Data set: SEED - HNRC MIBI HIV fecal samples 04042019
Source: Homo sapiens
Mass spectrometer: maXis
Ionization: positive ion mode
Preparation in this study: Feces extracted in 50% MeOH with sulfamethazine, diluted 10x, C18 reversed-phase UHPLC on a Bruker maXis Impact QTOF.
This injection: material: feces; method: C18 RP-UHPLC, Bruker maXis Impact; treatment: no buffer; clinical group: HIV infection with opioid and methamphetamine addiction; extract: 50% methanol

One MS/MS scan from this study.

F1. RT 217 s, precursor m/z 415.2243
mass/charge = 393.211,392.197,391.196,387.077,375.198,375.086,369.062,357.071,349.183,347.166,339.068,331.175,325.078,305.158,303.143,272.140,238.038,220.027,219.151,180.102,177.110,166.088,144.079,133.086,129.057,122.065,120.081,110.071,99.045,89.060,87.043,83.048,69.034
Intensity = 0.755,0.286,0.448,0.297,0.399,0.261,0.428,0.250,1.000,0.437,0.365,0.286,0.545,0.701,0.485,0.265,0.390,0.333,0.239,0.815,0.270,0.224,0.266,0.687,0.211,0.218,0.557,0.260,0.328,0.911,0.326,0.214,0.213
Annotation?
Tentative composition C23H31N2O5+. This scan alone may not settle the call. Much of the strong signal is not assigned to this ion.
